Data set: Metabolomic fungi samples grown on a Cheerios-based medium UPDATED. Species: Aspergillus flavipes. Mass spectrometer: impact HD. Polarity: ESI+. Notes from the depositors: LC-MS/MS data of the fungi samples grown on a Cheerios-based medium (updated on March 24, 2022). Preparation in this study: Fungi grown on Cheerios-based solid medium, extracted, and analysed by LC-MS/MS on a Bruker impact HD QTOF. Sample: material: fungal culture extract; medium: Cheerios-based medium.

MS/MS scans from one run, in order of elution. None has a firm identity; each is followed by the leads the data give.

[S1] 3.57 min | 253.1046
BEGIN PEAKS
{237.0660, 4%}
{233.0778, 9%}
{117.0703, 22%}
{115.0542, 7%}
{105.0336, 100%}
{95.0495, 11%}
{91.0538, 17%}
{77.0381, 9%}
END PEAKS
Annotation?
Low-mass fragments fit 115.0542 C9H7+, 91.0538 C7H7+, 77.0381 C6H5+. Commonly read as 91.0538 (benzyl or tropylium), though other structures fit. No formula scored well. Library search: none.

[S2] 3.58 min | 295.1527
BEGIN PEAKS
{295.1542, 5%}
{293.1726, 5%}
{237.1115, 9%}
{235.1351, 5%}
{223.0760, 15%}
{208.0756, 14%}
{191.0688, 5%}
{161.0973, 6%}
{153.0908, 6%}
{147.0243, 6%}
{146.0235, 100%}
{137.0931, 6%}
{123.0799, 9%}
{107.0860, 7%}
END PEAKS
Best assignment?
Low-mass fragments fit 153.0908 C9H13O2+, 123.0799 C8H11O+. No formula scored well. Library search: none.

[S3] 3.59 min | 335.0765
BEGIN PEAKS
{274.0796, 15%}
{273.0760, 100%} "C15H13O5+ (loss of CH2O3)"
{259.0558, 12%}
{258.0523, 76%} "C14H10O5+•"
{243.0637, 5%} "C14H11O4+ (loss of C2H4O4)"
{242.0568, 7%}
{230.0573, 18%} "C13H10O4+•"
END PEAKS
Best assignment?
[M+H]+ of C16H14O8; a weak lead is COc1cc(O)cc(C(=O)O)c1Oc1cc(C)cc(O)c1C(=O)O or something close to it.
Candidates for C16H14O8 [M+H]+, with the chance of each: COc1cc(O)cc(C(=O)O)c1Oc1cc(C)cc(O)c1C(=O)O 24%; Barceloneic acid B, COc1cc(O)c(Oc2cc(C)cc(O)c2C(=O)O)c(C(=O)O)c1 10%; other 66%

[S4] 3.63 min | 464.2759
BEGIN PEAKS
{301.2307, 14%}
{300.2288, 81%}
{282.2178, 8%} "C15H28N3O2+"
{276.1259, 6%}
{226.1634, 5%}
{225.1599, 29%} "C12H21N2O2+"
{198.1673, 5%}
{197.1650, 33%} "C11H21N2O+"
{197.1276, 8%} "C10H17N2O2+"
{189.1598, 21%} "C9H21N2O2+"
{171.1497, 9%} "C9H19N2O+"
{166.0574, 9%}
{165.0543, 100%} "C9H9O3+"
{84.0808, 54%} "C5H10N+"
END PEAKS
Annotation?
Tentative composition C24H38N3O6+.

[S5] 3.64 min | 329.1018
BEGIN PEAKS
{329.1036, 44%} "precursor"
{311.0900, 5%} "C18H15O5+ (loss of H2O)"
{286.0777, 12%}
{285.0757, 100%} "C16H13O5+ (loss of C2H4O)"
{284.0685, 9%}
{271.0540, 9%}
{270.0519, 56%} "C15H10O5+•"
{257.0785, 11%}
{242.0575, 8%}
{239.0700, 7%} "C15H11O3+ (loss of C3H6O3)"
END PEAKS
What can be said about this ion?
Ion C18H17O6+, likely [M+H]+ of C18H16O6; structure open.
Candidates for C18H16O6 [M+H]+, with the chance of each: Penipurdin A, COc1cc(O)cc2c1C(=O)c1c(O)cc(CC(C)O)cc1C2=O 28%; COc1cc(CC(C)O)cc2c1C(=O)c1c(O)cc(O)cc1C2=O 5%; other 67%

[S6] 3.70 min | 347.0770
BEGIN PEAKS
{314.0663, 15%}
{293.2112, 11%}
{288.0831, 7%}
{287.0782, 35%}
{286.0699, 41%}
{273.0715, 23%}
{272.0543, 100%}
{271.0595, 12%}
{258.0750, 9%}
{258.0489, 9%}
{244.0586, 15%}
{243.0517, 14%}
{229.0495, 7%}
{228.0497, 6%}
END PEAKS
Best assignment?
Tentative composition C17H15O8+. This scan alone may not settle the call.

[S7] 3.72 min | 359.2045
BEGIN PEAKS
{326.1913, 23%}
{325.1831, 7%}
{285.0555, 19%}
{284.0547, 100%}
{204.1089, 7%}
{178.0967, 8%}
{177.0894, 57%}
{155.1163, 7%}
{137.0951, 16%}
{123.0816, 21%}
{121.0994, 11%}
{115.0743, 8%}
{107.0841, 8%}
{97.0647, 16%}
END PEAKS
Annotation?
Tentative composition C14H27N6O5+. This scan alone may not settle the call. Some main peaks are unassigned, so the spectrum may be mixed.

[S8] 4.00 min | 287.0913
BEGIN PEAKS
{287.0918, 45%} "precursor"
{274.0479, 12%}
{273.0715, 17%}
{272.0677, 100%} "C15H12O5+•"
{271.0566, 4%}
{258.0461, 4%}
{257.0454, 24%}
{256.0722, 10%} "C15H12O4+•"
{244.0732, 8%}
{243.0661, 5%}
{229.0490, 13%} "C13H9O4+ (loss of C3H6O)"
{201.0538, 6%} "C12H9O3+ (loss of C4H6O2)"
END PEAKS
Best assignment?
Ion C16H15O5+, likely [M+H]+ of C16H14O5; structure open. This scan alone may not settle the call.
Candidates for C16H14O5 [M+H]+, with the chance of each: Heminigerone, COc1cc(OC)c2c(O)c3c(=O)cc(C)oc3cc2c1 6%; Flavasperone, COc1cc(OC)c2c(c1)cc(O)c1c(=O)cc(C)oc12 4%; other 90%

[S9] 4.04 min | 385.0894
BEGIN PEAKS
{385.0903, 82%} "precursor"
{369.1342, 8%}
{340.9996, 13%}
{326.0737, 14%}
{325.9739, 10%}
{325.0691, 100%} "C18H13O6+ (loss of H5NaO2)"
{316.0915, 8%}
{315.0864, 58%} "C17H15O6+ (loss of CH3NaO2)"
{300.0633, 11%}
{295.0490, 7%}
{294.0493, 36%} "C15H11NaO5+•"
{277.0265, 9%}
{219.0293, 15%} "C11H7O5+"
{195.0284, 35%} "C9H7O5+"
END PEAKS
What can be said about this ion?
Tentatively methyl asterrate, COC(=O)c1cc(O)cc(OC)c1Oc1cc(C)cc(O)c1C(=O)OC (C18H18O8, [M+Na]+).
Candidates for C18H18O8 [M+Na]+, with the chance of each: methyl asterrate, COC(=O)c1cc(O)cc(OC)c1Oc1cc(C)cc(O)c1C(=O)OC 63%; other 37%

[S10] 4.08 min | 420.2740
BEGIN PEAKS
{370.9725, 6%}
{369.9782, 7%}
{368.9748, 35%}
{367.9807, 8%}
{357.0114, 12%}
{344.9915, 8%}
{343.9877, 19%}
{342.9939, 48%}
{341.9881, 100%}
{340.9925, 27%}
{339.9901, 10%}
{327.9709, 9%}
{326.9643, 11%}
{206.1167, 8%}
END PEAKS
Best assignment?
Tentative composition C24H38NO5+. This scan alone may not settle the call. Some main peaks are unassigned, so the spectrum may be mixed.

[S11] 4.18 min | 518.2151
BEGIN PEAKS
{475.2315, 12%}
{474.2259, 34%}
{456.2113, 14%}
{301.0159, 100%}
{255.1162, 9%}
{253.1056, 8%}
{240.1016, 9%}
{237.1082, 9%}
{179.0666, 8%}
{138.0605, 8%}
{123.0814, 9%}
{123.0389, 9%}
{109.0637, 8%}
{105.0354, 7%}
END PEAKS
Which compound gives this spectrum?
Tentative composition C28H33NNaO7+. This scan alone may not settle the call. Some main peaks are unassigned, so the spectrum may be mixed.

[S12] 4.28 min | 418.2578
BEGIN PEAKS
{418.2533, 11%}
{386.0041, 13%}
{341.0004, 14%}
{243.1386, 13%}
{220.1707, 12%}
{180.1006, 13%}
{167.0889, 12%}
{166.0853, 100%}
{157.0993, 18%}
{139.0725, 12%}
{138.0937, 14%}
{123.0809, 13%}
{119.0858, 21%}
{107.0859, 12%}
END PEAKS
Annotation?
No formula scored well. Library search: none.

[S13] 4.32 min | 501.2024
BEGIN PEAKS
{483.1923, 15%}
{453.1819, 10%}
{441.1817, 31%}
{379.1649, 12%} "C22H23N2O4+"
{361.1567, 9%}
{321.1312, 8%}
{320.1287, 38%}
{236.1062, 11%} "C16H14NO+"
{206.0807, 9%} "C11H12NO3+"
{176.0705, 13%} "C10H10NO2+"
{165.0548, 60%} "C9H9O3+"
{120.0436, 11%} "C7H6NO+"
{106.0371, 9%}
{105.0331, 100%} "C7H5O+"
END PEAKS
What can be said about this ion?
Ion C29H29N2O6+, likely [M+H]+ of C29H28N2O6; structure open.

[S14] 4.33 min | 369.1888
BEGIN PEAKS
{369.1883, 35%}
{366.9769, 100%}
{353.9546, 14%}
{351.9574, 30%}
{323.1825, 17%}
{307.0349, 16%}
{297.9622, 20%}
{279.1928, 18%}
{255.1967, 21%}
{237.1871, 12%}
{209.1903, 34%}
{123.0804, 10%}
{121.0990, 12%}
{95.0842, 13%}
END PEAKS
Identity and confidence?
Tentative composition C17H30NaO7+. This scan alone may not settle the call.

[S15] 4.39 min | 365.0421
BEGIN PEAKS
{351.9537, 13%}
{335.0152, 9%}
{333.0162, 29%} "C16H10ClO6+ (loss of CH4O)"
{321.0518, 8%} "C16H14ClO5+ (loss of CO2)"
{317.9931, 11%}
{308.0271, 30%}
{307.0316, 16%}
{306.0288, 100%} "C15H11ClO5+•"
{295.9632, 8%}
{293.0021, 7%}
{291.0055, 29%} "C14H8ClO5+ (loss of C3H6O2)"
{286.0837, 9%}
{263.0101, 14%} "C13H8ClO4+"
{262.0015, 8%}
END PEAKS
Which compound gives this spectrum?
Ion C17H14ClO7+, likely [M+H]+ of C17H13ClO7; structure open.
Candidates for C17H13ClO7 [M+H]+, with the chance of each: COC(=O)C1=CC(=O)C=C(OC)C12Oc1c(Cl)c(C)cc(O)c1C2=O 10%; COC(=O)C1=CC(=O)C=C(OC)C12Oc1cc(C)c(Cl)c(O)c1C2=O 6%; other 84%

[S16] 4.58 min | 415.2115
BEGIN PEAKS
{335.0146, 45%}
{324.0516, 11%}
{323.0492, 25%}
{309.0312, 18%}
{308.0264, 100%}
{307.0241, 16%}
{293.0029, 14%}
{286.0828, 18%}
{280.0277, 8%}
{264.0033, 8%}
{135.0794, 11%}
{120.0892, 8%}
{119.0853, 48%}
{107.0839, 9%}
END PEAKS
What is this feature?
Tentative composition C24H31O6+. Some main peaks are unassigned, so the spectrum may be mixed.

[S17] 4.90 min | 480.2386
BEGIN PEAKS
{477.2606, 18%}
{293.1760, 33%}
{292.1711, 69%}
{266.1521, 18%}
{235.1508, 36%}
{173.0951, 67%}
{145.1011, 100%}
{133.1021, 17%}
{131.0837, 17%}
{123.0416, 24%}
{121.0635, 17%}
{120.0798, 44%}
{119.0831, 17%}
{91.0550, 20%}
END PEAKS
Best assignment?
Composition C28H34NO6+; not identified further. This ion alone may not settle the call.

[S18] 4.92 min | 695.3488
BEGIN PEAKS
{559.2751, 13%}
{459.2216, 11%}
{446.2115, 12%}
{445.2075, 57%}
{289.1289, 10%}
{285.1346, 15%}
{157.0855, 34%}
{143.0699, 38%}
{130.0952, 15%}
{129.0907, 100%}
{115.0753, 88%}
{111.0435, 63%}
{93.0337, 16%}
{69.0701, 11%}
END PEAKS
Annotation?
Low-mass fragments fit 157.0855 C8H13O3+, 143.0699 C7H11O3+, 129.0907 C7H13O2+, 115.0753 C6H11O2+, 111.0435 C6H7O2+, 93.0337 C6H5O+, 69.0701 C5H9+. No formula scored well. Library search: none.

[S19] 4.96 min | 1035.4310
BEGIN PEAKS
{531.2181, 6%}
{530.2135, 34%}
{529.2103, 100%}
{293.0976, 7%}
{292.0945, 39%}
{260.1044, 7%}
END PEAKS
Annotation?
Composition C64H60N4NaO8+; not identified further. Some main peaks are unassigned, so the spectrum may be mixed.

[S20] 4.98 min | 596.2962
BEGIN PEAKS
{368.1264, 36%}
{341.1317, 33%}
{340.1287, 100%} "C18H18N3O4+"
{338.1129, 59%} "C18H16N3O4+"
{322.1187, 70%} "C18H16N3O3+"
{310.1198, 39%} "C19H18O4+•"
{294.1220, 40%}
{289.0702, 35%} "C15H13O6+"
{271.1189, 69%} "C16H17NO3+•"
{270.1136, 44%} "C19H14N2+•"
{243.0760, 86%} "C13H11N2O3+"
{242.1185, 38%}
{215.0806, 45%} "C12H11N2O2+"
{188.0686, 40%}
END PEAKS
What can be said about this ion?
Tentative composition C32H42N3O8+.

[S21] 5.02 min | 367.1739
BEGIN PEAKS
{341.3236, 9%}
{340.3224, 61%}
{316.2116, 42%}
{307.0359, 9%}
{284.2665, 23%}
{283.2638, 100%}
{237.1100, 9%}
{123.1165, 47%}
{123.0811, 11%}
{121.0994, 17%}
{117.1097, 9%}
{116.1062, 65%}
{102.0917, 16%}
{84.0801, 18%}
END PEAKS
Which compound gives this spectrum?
Low-mass fragments fit 123.1165 C9H15+. No formula scored well. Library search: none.

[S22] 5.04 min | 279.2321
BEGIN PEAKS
{224.1282, 100%}
{149.1321, 12%} "C11H17+"
{135.1178, 22%}
{131.0831, 17%}
{123.1170, 11%} "C9H15+"
{121.1013, 15%} "C9H13+"
{109.1013, 30%} "C8H13+"
{107.0851, 14%} "C8H11+"
{95.0853, 82%} "C7H11+"
{93.0707, 24%}
{91.0552, 12%}
{81.0701, 80%} "C6H9+"
{79.0547, 23%} "C6H7+"
{67.0539, 44%} "C5H7+"
END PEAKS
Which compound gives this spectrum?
Composition C18H31O2+; not identified further.

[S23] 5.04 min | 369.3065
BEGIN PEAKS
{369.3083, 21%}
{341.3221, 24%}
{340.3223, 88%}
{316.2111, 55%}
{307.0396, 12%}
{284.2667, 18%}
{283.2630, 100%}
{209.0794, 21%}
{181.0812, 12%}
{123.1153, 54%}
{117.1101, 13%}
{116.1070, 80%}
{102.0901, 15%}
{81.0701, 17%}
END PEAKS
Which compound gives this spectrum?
Low-mass fragments fit 116.1070 C6H14NO+, 81.0701 C6H9+. No formula scored well. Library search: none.

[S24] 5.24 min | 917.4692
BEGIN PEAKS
{917.4599, 13%} "precursor"
{473.2432, 9%}
{471.2363, 27%} "C27H35O7+"
{470.2298, 100%} "C28H33NNaO4+"
{426.2349, 10%}
{385.1828, 11%} "C17H30NaO8+"
{357.1611, 9%}
{253.1423, 10%} "C14H21O4+"
{251.1254, 13%} "C12H20NaO4+"
{209.1149, 11%} "C10H18NaO3+"
{209.0795, 13%} "C11H13O4+"
{195.0975, 10%} "C6H15N2O5+"
{181.0801, 13%}
{123.0419, 21%}
END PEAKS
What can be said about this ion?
Tentative composition C56H66N2NaO8+. This ion alone may not settle the call.

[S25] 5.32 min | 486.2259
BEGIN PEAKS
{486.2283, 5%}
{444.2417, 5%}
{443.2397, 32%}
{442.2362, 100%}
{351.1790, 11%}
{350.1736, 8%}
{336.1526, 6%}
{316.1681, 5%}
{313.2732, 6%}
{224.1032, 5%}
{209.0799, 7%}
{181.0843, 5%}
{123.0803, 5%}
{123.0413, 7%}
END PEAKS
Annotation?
Composition C28H33NNaO5+; not identified further. This ion alone may not settle the call.

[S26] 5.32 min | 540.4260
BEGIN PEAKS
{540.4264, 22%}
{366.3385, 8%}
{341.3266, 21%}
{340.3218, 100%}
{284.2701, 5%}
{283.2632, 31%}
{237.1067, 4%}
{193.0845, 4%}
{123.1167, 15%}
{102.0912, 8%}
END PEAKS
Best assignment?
Composition C31H58NO6+; not identified further.

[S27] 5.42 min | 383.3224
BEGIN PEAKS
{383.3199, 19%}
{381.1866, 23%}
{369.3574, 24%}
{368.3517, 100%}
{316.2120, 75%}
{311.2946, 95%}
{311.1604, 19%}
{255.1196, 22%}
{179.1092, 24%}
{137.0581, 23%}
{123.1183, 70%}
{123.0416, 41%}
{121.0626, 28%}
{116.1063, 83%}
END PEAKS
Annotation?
Low-mass fragments fit 116.1063 C6H14NO+. No formula scored well. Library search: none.

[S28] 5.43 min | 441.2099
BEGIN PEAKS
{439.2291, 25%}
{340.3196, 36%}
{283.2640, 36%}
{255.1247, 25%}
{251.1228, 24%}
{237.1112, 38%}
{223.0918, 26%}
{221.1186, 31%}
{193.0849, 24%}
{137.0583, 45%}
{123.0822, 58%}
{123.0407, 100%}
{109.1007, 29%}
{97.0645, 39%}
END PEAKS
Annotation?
Low-mass fragments fit 109.1007 C8H13+, 97.0645 C6H9O+. No formula scored well. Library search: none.

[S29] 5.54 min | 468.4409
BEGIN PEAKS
{468.4416, 48%} "precursor"
{369.3550, 28%}
{368.3522, 100%} "C23H46NO2+"
{328.3211, 13%} "C20H42NO2+"
{312.2977, 17%}
{311.2942, 70%} "C20H39O2+"
{123.1169, 5%} "C9H15+"
{102.0909, 10%} "C5H12NO+"
{85.0639, 4%} "C5H9O+"
END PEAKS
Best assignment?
[M+H]+ of C29H57NO3; a weak lead is CCCCCCCCCCCCCCCCCC(=O)OCCN1C(C)(C)CC(O)CC1(C)C or something close to it.
Candidates for C29H57NO3 [M+H]+, with the chance of each: CCCCCCCCCCCCCCCCCC(=O)OCCN1C(C)(C)CC(O)CC1(C)C 63%; other 37%
